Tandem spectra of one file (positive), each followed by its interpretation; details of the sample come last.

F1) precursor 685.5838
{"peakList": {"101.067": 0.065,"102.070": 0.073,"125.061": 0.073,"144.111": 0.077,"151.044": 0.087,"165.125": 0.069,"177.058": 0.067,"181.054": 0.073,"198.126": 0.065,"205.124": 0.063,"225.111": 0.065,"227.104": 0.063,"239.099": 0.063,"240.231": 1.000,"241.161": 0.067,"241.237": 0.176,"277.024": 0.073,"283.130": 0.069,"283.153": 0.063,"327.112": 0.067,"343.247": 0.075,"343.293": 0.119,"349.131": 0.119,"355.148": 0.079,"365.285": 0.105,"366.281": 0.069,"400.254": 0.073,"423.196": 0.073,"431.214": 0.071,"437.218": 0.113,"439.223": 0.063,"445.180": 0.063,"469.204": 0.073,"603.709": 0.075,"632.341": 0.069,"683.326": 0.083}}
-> Tentatively Lauramidopropyl betaine, CCCCCCCCCCCC(=O)NCCC[N+](C)(C)CC(=O)[O-] or a related isomer (C19H38N2O3, [2M+H]+). Another ion of the same compound would help confirm this. Confidence 0.61. RT 286 s.
Assigned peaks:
125.061 C7H9O2+
225.111 C12H17O4+
227.104 C10H15N2O4+
239.099 C6H15N4O6+
240.231 C15H30NO+
283.130 C13H19N2O5+
283.153 C15H23O5+
343.293 C19H39N2O3+
365.285 C26H37O+
366.281 C25H36NO+

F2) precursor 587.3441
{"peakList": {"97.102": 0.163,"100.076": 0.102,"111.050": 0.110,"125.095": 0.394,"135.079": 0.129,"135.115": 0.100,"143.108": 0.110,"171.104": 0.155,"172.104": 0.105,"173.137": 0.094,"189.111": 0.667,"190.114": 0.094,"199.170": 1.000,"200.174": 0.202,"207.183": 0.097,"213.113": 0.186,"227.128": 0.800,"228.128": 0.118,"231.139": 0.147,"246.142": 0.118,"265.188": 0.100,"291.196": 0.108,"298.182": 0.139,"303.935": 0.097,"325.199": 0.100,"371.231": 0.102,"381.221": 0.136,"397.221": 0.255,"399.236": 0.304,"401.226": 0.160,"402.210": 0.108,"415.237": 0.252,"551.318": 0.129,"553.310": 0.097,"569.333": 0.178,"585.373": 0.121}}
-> Best ion formula, uncertain: C30H51O11+. RT 336 s.
Assigned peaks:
97.102 C7H13+
125.095 C8H13O+
143.108 C8H15O2+
189.111 C9H17O4+
199.170 C12H23O2+
213.113 C11H17O4+
227.128 C12H19O4+
231.139 C15H19O2+
291.196 C18H27O3+
397.221 C21H33O7+
399.236 C21H35O7+
569.333 C30H49O10+

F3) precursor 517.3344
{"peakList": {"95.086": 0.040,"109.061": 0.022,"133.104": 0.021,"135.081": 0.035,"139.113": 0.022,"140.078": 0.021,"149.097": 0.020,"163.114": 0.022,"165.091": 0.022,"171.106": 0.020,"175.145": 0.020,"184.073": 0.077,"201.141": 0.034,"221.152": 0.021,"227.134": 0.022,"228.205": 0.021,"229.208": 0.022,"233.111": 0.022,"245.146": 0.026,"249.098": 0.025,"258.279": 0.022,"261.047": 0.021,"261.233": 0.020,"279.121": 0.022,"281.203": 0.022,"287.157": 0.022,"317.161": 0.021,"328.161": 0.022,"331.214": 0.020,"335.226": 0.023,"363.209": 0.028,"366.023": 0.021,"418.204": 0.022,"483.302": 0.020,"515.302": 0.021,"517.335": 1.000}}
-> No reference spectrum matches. No formula scored well. Small ions: 149.097 C10H13O+, 95.086 C7H11+. RT 354 s.

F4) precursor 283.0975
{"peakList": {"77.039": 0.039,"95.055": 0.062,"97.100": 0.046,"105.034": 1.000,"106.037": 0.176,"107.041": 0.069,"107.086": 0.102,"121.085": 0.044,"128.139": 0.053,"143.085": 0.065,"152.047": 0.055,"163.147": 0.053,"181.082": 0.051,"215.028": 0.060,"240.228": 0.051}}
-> Likely formula C17H14O4 ([M+H]+, ion C17H15O4+). Confidence 0.70. RT 382 s.
Assigned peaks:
105.034 C7H5O+
143.085 C11H11+

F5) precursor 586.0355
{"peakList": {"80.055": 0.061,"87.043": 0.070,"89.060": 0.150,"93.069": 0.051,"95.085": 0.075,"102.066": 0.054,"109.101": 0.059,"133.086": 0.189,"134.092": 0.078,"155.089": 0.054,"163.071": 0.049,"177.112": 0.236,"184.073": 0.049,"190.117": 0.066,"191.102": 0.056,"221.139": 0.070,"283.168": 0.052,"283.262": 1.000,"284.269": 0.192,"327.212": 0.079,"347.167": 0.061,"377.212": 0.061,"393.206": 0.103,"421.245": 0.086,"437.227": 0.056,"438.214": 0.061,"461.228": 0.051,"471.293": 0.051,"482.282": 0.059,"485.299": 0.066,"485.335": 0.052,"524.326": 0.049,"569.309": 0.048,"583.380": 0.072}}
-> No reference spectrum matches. No formula scored well. Small ions: 133.086 C6H13O3+, 109.101 C8H13+, 95.085 C7H11+, 89.060 C4H9O2+, 87.043 C4H7O2+. RT 402 s.

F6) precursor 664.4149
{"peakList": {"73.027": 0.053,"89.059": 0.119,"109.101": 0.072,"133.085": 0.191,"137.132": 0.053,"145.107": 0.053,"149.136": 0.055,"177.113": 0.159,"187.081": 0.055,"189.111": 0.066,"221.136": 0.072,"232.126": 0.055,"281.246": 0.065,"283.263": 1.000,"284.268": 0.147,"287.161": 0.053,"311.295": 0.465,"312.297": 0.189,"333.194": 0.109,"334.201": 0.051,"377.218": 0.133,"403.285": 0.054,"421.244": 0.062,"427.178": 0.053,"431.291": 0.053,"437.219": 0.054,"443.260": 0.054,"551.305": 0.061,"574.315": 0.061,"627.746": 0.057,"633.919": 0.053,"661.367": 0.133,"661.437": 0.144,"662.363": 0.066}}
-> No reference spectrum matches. No formula scored well. Small ions: 109.101 C8H13+, 89.059 C4H9O2+. RT 422 s.

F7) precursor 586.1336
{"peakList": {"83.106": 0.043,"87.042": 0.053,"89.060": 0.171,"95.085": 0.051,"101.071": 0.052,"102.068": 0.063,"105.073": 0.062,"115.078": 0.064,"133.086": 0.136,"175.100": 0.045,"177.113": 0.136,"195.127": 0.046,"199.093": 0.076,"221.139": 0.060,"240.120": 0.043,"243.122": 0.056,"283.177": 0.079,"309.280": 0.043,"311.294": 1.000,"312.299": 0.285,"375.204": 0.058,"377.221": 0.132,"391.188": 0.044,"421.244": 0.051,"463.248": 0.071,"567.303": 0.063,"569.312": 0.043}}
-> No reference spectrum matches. No formula scored well. Small ions: 101.071 C4H9N2O+, 95.085 C7H11+, 89.060 C4H9O2+. RT 445 s.

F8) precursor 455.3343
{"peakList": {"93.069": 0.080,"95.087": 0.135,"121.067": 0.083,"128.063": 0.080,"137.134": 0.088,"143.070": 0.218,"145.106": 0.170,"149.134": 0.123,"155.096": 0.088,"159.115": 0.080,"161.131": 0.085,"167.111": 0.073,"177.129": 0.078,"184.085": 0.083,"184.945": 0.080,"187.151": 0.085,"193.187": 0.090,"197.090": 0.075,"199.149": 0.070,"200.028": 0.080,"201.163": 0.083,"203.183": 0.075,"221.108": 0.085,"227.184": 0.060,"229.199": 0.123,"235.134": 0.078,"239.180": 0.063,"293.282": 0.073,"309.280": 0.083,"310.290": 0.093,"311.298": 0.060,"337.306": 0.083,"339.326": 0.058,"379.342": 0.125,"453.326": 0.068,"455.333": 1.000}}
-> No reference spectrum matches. No formula scored well. Losses from the precursor: C6H10O5 to 293.282. Small ions: 149.134 C11H17+, 93.069 C7H9+. RT 447 s.

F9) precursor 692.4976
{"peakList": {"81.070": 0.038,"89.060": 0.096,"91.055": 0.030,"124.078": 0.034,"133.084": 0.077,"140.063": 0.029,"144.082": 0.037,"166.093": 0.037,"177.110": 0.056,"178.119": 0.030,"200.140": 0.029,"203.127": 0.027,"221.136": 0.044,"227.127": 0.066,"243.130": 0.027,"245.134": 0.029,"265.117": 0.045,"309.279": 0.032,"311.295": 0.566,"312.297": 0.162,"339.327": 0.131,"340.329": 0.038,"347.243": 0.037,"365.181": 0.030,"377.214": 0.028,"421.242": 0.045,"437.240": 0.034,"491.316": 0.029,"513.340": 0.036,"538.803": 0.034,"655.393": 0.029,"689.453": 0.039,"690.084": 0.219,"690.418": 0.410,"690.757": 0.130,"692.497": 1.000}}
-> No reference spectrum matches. No formula scored well. Small ions: 91.055 C7H7+, 89.060 C4H9O2+, 81.070 C6H9+. RT 450 s.

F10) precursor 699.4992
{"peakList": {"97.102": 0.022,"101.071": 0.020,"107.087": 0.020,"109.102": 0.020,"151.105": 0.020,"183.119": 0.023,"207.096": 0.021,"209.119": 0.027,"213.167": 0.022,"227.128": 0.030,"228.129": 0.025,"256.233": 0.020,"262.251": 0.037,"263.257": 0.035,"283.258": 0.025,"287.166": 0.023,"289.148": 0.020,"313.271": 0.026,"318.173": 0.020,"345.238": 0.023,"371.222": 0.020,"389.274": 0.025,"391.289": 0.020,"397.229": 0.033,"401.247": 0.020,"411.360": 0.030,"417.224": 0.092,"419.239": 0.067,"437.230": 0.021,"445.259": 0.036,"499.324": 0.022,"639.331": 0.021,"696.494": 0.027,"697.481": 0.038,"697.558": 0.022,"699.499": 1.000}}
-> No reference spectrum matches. No formula scored well. Small ions: 109.102 C8H13+, 101.071 C4H9N2O+. RT 523 s.

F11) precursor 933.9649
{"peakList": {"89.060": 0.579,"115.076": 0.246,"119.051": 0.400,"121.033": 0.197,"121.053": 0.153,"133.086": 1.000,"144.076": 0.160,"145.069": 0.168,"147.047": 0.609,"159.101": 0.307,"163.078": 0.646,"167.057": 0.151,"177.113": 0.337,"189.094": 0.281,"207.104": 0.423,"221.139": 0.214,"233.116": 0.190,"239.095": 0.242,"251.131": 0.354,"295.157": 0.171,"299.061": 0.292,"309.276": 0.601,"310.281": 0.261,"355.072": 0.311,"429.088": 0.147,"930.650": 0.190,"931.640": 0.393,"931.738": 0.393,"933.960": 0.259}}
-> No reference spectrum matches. No formula scored well. Small ions: 144.076 C5H10N3O2+, 133.086 C6H13O3+, 115.076 C6H11O2+, 89.060 C4H9O2+. RT 536 s.

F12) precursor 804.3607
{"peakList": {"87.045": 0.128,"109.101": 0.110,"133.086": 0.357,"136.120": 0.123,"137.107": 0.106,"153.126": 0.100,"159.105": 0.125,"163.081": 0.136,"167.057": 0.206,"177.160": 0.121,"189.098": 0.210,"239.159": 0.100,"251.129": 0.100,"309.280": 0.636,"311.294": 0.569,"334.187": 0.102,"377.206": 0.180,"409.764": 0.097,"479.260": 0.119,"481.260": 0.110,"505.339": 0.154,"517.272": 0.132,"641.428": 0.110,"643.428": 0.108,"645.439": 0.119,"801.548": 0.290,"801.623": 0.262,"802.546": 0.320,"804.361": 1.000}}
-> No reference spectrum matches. No formula scored well. Small ions: 137.107 C8H13N2+, 133.086 C6H13O3+, 109.101 C8H13+. RT 542 s.

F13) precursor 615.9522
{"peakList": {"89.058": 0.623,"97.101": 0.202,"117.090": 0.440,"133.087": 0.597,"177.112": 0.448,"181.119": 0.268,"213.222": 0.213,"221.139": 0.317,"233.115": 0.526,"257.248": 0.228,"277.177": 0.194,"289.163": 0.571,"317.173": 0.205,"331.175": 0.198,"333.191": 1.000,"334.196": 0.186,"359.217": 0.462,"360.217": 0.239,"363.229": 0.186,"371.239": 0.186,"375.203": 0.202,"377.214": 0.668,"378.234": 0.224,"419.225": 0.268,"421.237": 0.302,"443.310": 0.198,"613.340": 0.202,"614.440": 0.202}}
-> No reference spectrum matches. No formula scored well. Small ions: 133.087 C6H13O3+, 97.101 C7H13+. RT 546 s.

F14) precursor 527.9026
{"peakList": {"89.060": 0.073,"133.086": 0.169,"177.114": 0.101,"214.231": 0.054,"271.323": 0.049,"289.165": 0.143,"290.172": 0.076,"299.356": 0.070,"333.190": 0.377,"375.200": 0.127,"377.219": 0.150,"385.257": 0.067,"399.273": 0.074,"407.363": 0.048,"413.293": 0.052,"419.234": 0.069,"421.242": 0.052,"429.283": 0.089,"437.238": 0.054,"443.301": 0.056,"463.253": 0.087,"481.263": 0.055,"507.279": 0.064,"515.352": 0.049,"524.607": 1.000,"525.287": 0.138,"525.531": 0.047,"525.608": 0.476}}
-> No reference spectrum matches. No formula scored well. Small ions: 133.086 C6H13O3+, 89.060 C4H9O2+. RT 555 s.

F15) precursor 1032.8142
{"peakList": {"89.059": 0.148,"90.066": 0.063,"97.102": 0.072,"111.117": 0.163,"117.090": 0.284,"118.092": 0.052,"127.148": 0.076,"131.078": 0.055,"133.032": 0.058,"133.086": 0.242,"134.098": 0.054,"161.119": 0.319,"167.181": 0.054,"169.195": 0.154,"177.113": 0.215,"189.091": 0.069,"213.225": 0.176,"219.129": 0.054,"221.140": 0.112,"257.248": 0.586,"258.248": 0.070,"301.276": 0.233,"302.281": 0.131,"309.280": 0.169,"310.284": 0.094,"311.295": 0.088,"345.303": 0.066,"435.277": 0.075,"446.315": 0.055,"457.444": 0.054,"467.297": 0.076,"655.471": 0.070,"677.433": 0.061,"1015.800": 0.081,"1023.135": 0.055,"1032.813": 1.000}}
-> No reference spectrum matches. No formula scored well. Small ions: 169.195 C12H25+, 133.086 C6H13O3+, 127.148 C9H19+, 111.117 C8H15+, 97.102 C7H13+, 89.059 C4H9O2+. RT 555 s.

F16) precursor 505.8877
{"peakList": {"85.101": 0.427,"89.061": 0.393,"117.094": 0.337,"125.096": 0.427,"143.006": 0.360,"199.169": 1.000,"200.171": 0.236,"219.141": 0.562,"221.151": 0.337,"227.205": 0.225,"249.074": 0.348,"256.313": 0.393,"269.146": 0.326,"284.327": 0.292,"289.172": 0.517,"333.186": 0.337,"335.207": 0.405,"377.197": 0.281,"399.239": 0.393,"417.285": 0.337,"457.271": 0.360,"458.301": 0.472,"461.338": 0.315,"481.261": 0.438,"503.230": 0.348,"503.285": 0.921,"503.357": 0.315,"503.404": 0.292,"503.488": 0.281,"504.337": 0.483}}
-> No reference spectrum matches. No formula scored well. Small ions: 125.096 C8H13O+, 89.061 C4H9O2+, 85.101 C6H13+. RT 558 s.

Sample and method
Species: Homo sapiens
Mass spectrometer: maXis
Preparation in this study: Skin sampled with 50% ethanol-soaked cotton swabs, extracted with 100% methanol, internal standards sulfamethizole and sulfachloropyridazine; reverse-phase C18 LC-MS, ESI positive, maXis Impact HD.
Clinical group: transplant recipients, chronic illness
Material: hand skin swab
Time: clinic visit
Extract: methanol 100%
Side: Right
Treatment: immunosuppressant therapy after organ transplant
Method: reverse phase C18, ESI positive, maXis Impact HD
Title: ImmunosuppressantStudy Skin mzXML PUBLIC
